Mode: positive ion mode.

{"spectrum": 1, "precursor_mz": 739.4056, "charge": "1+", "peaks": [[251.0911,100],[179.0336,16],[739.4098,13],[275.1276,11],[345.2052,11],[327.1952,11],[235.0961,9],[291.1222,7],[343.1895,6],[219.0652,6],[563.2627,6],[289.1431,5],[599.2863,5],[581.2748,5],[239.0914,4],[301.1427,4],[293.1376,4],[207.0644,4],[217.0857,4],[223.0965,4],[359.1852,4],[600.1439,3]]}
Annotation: Formula candidates: C42H59O11+, score 0.45. It comes off at 4.8 min.

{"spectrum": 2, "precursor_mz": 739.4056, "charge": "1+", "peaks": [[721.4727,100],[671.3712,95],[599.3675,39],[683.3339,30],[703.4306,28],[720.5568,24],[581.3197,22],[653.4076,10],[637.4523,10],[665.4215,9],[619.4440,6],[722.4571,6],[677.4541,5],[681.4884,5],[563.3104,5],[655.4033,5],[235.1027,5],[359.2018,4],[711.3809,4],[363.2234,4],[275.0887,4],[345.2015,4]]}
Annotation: Neutral losses: HCl to 703.4306, C3H2O3 to 653.4076. It comes off at 4.8 min.

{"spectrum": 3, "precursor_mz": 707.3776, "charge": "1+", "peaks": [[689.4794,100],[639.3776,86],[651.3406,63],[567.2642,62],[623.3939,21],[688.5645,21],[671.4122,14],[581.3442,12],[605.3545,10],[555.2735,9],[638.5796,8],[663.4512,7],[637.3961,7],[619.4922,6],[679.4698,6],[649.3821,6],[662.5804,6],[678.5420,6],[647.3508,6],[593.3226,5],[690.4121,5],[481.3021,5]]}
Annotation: Ion formula probably C42H51N4O6+. It comes off at 4.8 min.

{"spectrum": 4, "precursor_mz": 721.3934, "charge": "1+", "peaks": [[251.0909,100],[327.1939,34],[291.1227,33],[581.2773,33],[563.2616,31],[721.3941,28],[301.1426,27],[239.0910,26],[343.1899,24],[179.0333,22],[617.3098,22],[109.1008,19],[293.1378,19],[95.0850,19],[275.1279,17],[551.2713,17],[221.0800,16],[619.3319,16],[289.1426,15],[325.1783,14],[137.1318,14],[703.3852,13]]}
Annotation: Ion formula probably C43H53N4O6+. A better scan would help confirm this. (p = 0.77). It comes off at 4.8 min.
Peaks: 95.0850 C7H11+; 109.1008 C8H13+; 137.1318 C10H17+; 179.0333 C9H7O4+; 221.0800 C12H13O4+; 325.1783 C21H25O3+; 327.1939 C21H27O3+; 563.2616 C34H35N4O4+; 581.2773 C36H39NO6+•; 617.3098 C38H41N4O4+; 703.3852 C43H51N4O5+ (H2O lost); 721.3941 C43H53N4O6+ precursor

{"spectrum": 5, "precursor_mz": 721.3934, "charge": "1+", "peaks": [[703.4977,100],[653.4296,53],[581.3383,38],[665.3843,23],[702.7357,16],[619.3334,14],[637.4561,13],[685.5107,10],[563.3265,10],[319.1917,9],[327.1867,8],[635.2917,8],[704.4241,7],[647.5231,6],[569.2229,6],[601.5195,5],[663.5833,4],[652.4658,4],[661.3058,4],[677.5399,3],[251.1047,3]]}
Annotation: Ion formula probably C43H53N4O6+. A better scan would help confirm this. Much of the strong signal is not assigned to this ion. It comes off at 4.8 min.

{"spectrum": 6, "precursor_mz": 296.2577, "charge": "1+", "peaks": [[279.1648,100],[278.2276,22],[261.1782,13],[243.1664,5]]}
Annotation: The ion is C18H34NO2+. A better scan would help confirm this. Much of the strong signal is not assigned to this ion. It comes off at 4.8 min.

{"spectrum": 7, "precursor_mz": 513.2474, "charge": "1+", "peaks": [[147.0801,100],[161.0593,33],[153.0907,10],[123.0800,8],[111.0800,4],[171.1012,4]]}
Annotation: Formula candidates: C29H37O8+, score 0.87. The first would be C29H36O8 as [M+H]+. Under C29H37O8+: fragments: 161.0593 C10H9O2+, 153.0907 C9H13O2+, 147.0801 C10H11O+, 123.0800 C8H11O+. It comes off at 4.9 min.

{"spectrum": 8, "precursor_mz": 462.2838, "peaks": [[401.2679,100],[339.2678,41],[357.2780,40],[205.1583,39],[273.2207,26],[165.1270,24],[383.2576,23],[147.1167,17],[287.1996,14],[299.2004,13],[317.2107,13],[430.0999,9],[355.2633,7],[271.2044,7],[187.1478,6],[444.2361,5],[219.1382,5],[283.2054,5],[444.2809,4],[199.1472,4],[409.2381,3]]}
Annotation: Ion formula probably C26H40NO6+. (p = 0.55). It comes off at 4.9 min.
Peaks: 147.1167 C11H15+; 165.1270 C11H17O+; 187.1478 C14H19+; 205.1583 C14H21O+; 219.1382 C14H19O2+; 271.2044 C19H27O+; 273.2207 C19H29O+; 283.2054 C20H27O+; 287.1996 C19H27O2+; 299.2004 C20H27O2+; 317.2107 C20H29O3+; 339.2678 C24H35O+; 355.2633 C24H35O2+; 357.2780 C24H37O2+; 383.2576 C25H35O3+ (CH5NO3 lost); 401.2679 C25H37O4+ (CH3NO2 lost)

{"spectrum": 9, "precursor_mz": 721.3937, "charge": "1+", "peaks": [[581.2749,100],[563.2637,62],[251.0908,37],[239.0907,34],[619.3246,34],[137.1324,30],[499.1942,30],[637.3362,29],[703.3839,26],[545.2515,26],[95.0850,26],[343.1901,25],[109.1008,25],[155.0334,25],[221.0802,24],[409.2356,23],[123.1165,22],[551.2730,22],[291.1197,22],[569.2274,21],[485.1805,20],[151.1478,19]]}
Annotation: Ion formula probably C43H53N4O6+. A better scan would help confirm this. (p = 0.77). It comes off at 5.0 min.
Peaks: 95.0850 C7H11+; 109.1008 C8H13+; 123.1165 C9H15+; 137.1324 C10H17+; 151.1478 C11H19+; 155.0334 C7H7O4+; 221.0802 C12H13O4+; 239.0907 C12H15O5+; 251.0908 C13H15O5+; 291.1197 C14H17N3O4+•; 409.2356 C26H33O4+; 485.1805 C27H25N4O5+; 499.1942 C28H27N4O5+; 545.2515 C34H33N4O3+; 563.2637 C34H35N4O4+; 581.2749 C34H37N4O5+; 619.3246 C38H43N4O4+; 637.3362 C38H45N4O5+ (C5H8O lost); 703.3839 C43H51N4O5+ (H2O lost)

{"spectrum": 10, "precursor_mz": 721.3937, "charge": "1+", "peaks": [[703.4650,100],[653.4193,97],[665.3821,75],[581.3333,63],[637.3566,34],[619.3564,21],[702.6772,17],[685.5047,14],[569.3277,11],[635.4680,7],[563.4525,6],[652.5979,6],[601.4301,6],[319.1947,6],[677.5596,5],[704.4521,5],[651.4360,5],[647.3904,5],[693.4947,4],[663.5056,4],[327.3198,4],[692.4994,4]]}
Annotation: Ion formula probably C43H53N4O6+. A better scan would help confirm this. Much of the strong signal is not assigned to this ion. It comes off at 5.0 min.

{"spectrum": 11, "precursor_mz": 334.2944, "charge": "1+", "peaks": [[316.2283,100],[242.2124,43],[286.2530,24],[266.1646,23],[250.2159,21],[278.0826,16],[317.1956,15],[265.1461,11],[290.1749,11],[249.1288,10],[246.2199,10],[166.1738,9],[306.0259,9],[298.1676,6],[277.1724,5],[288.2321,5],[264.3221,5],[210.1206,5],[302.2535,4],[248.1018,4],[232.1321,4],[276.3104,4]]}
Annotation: Ion formula probably C18H40NO4+. A better scan would help confirm this. Much of the strong signal is not assigned to this ion. It comes off at 5.0 min.

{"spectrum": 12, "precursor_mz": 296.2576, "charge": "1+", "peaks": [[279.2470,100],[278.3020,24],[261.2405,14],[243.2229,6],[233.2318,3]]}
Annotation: The ion is C18H34NO2+. A better scan would help confirm this. Much of the strong signal is not assigned to this ion. It comes off at 5.0 min.

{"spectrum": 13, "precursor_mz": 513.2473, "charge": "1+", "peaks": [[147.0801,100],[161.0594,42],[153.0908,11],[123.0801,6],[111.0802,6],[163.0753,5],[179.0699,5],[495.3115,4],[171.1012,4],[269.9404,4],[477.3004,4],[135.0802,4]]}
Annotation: Formula candidates: C29H37O8+, score 0.69. Under C29H37O8+: fragments: 179.0699 C10H11O3+, 171.1012 C9H15O3+, 163.0753 C10H11O2+, 161.0594 C10H9O2+, 153.0908 C9H13O2+, 147.0801 C10H11O+, 123.0801 C8H11O+, 111.0802 C7H11O+. It comes off at 5.1 min.

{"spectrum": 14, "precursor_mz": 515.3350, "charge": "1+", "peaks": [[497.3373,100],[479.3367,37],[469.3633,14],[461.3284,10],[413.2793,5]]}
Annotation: The ion is C31H47O6+. A better scan would help confirm this. Much of the strong signal is not assigned to this ion. It comes off at 5.1 min.

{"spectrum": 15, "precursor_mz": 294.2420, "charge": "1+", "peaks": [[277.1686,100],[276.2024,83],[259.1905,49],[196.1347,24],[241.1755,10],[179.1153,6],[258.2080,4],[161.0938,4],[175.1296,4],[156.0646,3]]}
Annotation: The ion is C18H32NO2+. A better scan would help confirm this. Much of the strong signal is not assigned to this ion. It comes off at 5.1 min.

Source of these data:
Source given for the study: soil microbial community
MS platform: LTQ Orbitrap Velos Pro
Time: 180 min after wet-up
Method: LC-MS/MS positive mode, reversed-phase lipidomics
Material: arid grassland soil
Treatment: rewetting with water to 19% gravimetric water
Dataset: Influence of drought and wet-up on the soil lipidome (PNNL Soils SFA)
